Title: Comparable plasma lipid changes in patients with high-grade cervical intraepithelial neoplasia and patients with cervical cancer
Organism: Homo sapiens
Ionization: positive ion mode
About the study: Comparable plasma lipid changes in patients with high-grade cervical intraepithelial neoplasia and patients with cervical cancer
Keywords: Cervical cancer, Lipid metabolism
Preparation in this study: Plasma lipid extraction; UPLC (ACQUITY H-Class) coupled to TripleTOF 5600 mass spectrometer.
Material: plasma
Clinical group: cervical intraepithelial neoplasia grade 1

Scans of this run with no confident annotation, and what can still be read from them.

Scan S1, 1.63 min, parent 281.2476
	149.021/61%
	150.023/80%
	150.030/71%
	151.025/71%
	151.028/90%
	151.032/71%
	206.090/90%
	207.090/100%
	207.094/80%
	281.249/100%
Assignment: Ion formula probably C18H33O2+. Another ion of the same compound would help confirm this. Much of the strong signal is not assigned to this ion.

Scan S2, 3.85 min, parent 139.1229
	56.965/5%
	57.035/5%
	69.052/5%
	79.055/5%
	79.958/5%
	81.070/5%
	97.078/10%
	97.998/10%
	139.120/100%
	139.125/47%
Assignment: Ion formula probably C8H15N2+. This spectrum alone may not be enough to confirm it.

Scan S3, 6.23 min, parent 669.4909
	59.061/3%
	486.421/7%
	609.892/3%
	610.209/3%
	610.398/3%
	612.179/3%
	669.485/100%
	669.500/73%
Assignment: Tentatively the lipid SM 30:1;O2 (C35H71N2O6P, [M+Na]+).

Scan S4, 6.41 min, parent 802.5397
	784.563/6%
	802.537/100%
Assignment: Ion formula probably C46H77NO8P+. A better scan would help confirm this.

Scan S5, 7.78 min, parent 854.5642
	576.515/20%
	577.500/44%
	577.513/39%
	837.504/20%
	837.516/44%
	837.533/25% = C48H79NaO8P+ (loss of NH3)
	837.541/34% = C48H79NaO8P+ (loss of NH3)
	837.549/29%
	854.563/100% = precursor
	854.575/100% = precursor
Assignment: Tentatively the lipid PC 40:7 (C48H82NO8P, [M+Na]+). Another ion of the same compound would help confirm this. Confidence 0.54.

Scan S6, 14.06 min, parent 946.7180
	814.657/36% = C50H88NO7+
	814.677/64% = C47H92NO9+
	814.685/100% = C51H92NO6+
	814.693/69% = C51H92NO6+
	814.701/50%
	814.709/41% = C48H96NO8+
	886.635/14%
	928.697/14%
	946.717/54% = precursor
	946.730/45% = precursor
Assignment: Likely the lipid Hex2Cer 40:1;O2 (C52H99NO13, [M+H]+). Confidence 0.77.
